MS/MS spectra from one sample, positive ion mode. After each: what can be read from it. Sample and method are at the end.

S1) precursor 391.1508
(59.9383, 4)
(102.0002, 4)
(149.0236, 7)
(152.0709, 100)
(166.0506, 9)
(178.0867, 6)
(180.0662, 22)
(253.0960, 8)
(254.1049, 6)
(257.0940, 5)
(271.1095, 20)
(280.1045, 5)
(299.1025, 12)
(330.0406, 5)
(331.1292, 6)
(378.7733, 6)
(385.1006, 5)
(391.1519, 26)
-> Low-mass fragments fit 152.0709 C8H10NO2+. It comes off at 182 s.

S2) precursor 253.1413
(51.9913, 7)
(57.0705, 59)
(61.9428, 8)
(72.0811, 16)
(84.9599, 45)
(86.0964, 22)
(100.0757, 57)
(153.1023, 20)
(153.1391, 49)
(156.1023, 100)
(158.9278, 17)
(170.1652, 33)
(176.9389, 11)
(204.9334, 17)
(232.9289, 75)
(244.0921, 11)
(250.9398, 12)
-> Low-mass fragments fit 170.1652 C9H20N3+, 100.0757 C5H10NO+, 86.0964 C5H12N+, 72.0811 C4H10N+, 57.0705 C4H9+. It comes off at 192 s.

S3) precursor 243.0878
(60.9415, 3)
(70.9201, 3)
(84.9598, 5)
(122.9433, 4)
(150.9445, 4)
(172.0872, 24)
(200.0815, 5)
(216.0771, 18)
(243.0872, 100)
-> Likely lumichrome, Cc1cc2nc3[nH]c(=O)[nH]c(=O)c3nc2cc1C (C12H10N4O2, [M+H]+). Class: Pteridines and derivatives. It comes off at 192 s.
Peak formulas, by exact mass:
243.0872 precursor
216.0771 C11H10N3O2+ loss of HCN
200.0815 C11H10N3O+ loss of HNCO
172.0872 C10H10N3+ loss of C2HNO2
Ranked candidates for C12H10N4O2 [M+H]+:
lumichrome, Cc1cc2nc3[nH]c(=O)[nH]c(=O)c3nc2cc1C 90%
other 10%

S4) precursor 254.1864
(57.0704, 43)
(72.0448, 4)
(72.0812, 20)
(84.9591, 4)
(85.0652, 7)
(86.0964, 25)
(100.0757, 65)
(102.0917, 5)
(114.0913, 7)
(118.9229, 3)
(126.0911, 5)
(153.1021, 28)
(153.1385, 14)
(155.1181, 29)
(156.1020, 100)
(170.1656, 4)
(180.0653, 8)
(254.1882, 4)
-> Candidate ion formulas, none certain: C13H24N3O2+ 0.80. Assuming C13H24N3O2+: fragments: 156.1020 C8H14NO2+, 155.1181 C8H15N2O+, 153.1385 C9H17N2+, 153.1021 C8H13N2O+, 126.0911 C7H12NO+, 114.0913 C6H12NO+, 102.0917 C5H12NO+, 100.0757 C5H10NO+, 86.0964 C5H12N+, 85.0652 C5H9O+, 72.0812 C4H10N+, 57.0704 C4H9+. It comes off at 193 s.

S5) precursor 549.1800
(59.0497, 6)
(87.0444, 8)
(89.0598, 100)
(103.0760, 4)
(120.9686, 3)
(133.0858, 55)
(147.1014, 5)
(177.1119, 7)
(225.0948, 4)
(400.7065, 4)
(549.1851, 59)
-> Candidate ion formulas, none certain: C27H33O10S+ 0.08. Low-mass fragments fit 133.0858 C6H13O3+, 89.0598 C4H9O2+, 87.0444 C4H7O2+, 59.0497 C3H7O+. It comes off at 193 s.

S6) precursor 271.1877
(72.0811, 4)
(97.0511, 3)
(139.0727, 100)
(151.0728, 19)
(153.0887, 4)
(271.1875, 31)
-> Unknown. It comes off at 194 s.

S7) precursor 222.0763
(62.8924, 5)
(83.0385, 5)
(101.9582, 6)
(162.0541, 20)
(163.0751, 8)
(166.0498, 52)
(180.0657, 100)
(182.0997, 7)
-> Best ion formula, uncertain: C11H12NO4+. It comes off at 195 s.
Peak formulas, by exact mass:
180.0657 C9H10NO3+ loss of C2H2O
166.0498 C8H8NO3+ loss of C3H4O
163.0751 C10H11O2+ loss of CHNO2
162.0541 C9H8NO2+ loss of C2H4O2

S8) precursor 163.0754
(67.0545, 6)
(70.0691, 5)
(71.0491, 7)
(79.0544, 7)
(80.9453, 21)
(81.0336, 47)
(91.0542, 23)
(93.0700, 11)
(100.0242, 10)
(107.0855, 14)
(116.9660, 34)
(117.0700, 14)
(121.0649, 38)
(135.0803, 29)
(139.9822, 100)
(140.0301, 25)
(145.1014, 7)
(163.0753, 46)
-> The ion is C10H11O2+. This scan alone may not settle the call. It comes off at 197 s.

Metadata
Sample origin: Mus musculus
MS platform: Q Exactive
Preparation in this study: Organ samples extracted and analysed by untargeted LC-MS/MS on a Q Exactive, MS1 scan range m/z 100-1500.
Sex: female
Material: blood
Project: ABX 3D Mouse Plates 22-28
Keywords: 3DMouse
Accession: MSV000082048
